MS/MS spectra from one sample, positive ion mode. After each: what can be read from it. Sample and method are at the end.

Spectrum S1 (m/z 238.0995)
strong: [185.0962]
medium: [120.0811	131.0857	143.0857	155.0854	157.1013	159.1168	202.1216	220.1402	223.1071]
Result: Formula candidates: C13H17ClNO+ 0.58. The first would be C13H16ClNO as [M+H]+. Under C13H17ClNO+: main product ions: 159.1168 C12H15+, 157.1013 C12H13+, 155.0854 C12H11+, 143.0857 C11H11+, 131.0857 C10H11+, 120.0811 C8H10N+. RT = 480 s

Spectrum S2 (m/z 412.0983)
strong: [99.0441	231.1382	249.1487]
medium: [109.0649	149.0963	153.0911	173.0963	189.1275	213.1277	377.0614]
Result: Formula candidates: C19H23ClNO5S+ 0.20. Mass differences fit H2O + NH3 to 377.0614. Small ions: 153.0911 C9H13O2+, 149.0963 C10H13O+, 109.0649 C7H9O+, 99.0441 C5H7O2+. RT = 494 s

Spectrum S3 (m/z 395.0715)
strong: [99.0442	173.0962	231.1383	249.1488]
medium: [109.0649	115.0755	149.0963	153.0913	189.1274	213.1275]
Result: Small ions: 153.0913 C9H13O2+, 149.0963 C10H13O+, 115.0755 C6H11O2+, 109.0649 C7H9O+, 99.0442 C5H7O2+. RT = 496 s

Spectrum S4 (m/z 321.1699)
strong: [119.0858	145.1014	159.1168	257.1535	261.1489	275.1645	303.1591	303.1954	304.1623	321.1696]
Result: C18H25O5+; most likely C18H24O5 as [M+H]+. No structure assigned. Estimated probability 0.86. RT = 502 s.
Annotated peaks: 119.0858 = C9H11+; 145.1014 = C11H13+; 159.1168 = C12H15+; 257.1535 = C17H21O2+; 261.1489 = C16H21O3+; 275.1645 = C17H23O3+; 303.1591 = C18H23O4+; 321.1696 = C18H25O5+ precursor

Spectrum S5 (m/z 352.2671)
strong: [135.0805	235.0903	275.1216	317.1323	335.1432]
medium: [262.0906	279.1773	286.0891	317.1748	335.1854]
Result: Small ions: 135.0805 C9H11O+. RT = 544 s

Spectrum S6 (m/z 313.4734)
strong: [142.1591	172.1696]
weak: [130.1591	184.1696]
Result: Unknown. RT = 547 s

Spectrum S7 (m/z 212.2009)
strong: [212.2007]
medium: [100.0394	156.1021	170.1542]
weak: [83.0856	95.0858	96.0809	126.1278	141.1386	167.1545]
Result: Tentative composition C13H26NO+. RT = 551 s

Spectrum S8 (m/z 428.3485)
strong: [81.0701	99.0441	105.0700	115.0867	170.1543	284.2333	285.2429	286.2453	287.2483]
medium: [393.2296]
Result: C23H46N3O4+; most likely C23H45N3O4 as [M+H]+. No structure assigned. A better scan would help confirm this. Estimated probability 0.88. RT = 568 s.
Annotated peaks: 81.0701 = C6H9+; 99.0441 = C5H7O2+; 105.0700 = C8H9+; 115.0867 = C5H11N2O+; 170.1543 = C10H20NO+; 284.2333 = C15H30N3O2+; 285.2429 = C17H33O3+

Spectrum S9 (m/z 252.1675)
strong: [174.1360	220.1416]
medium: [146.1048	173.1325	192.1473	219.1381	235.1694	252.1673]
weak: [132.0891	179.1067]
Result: Tentative composition C15H23O3+. The selected precursor is its M+1 isotope peak. RT = 571 s

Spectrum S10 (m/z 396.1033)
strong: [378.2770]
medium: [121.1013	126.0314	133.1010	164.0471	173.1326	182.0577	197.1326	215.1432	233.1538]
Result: Small ions: 173.1326 C13H17+, 133.1010 C10H13+, 121.1013 C9H13+. RT = 573 s

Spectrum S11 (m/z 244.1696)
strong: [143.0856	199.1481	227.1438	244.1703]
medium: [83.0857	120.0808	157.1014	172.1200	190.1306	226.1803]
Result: C16H22NO+; most likely C16H21NO as [M+H]+. No structure assigned. Estimated probability 0.80. RT = 576 s.
Annotated peaks: 83.0857 = C6H11+; 120.0808 = C8H10N+; 143.0856 = C11H11+; 157.1014 = C12H13+; 199.1481 = C15H19+; 227.1438 = C16H19O+; 244.1703 = C16H22NO+ precursor

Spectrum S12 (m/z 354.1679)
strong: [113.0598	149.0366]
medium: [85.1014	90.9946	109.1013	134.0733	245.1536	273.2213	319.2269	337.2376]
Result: Formula candidates: C14H29NO7P+ 0.37. Small ions: 113.0598 C6H9O2+, 109.1013 C8H13+, 85.1014 C6H13+. RT = 579 s

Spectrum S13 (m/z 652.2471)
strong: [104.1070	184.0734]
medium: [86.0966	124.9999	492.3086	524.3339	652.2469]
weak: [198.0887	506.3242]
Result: Small ions: 104.1070 C5H14NO+, 86.0966 C5H12N+. Commonly read as 104.1070 (choline), though other structures fit. RT = 581 s

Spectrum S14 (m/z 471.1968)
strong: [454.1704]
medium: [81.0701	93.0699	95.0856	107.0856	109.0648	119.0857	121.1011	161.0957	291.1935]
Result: Formula candidates: C21H31N2O10+ 0.83; C25H29ClFN4O2+ 0.16. The first would be C21H27NO10 as [M+NH4]+. Under C21H31N2O10+: main product ions: 454.1704 C21H28NO10+, 161.0957 C11H13O+, 121.1011 C9H13+, 119.0857 C9H11+, 109.0648 C7H9O+, 107.0856 C8H11+, 95.0856 C7H11+, 93.0699 C7H9+, 81.0701 C6H9+. Mass differences fit NH3 to 454.1704. RT = 586 s

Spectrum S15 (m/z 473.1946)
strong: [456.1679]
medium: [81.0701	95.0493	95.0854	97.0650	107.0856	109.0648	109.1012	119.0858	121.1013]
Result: Formula candidates: C21H33N2O8S+ 0.64; C28H26N4NaO2+ 0.22; C24H30ClN4O4+ 0.11. The first would be C21H29NO8S as [M+NH4]+. Under C21H33N2O8S+: fragment formulas: 456.1679 C21H30NO8S+, 121.1013 C9H13+, 119.0858 C9H11+, 109.1012 C8H13+, 109.0648 C7H9O+, 107.0856 C8H11+, 97.0650 C6H9O+, 95.0854 C7H11+, 95.0493 C6H7O+, 81.0701 C6H9+. Mass differences fit NH3 to 456.1679. RT = 587 s

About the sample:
Source given for the study: Ocean Environmental Samples
Mass spectrometer: Q Exactive
Study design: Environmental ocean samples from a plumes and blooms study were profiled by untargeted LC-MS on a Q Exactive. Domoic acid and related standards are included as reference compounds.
Method: Q Exactive LC-MS
Dataset: 220420 PlumesBlooms EnvMetabOrbi
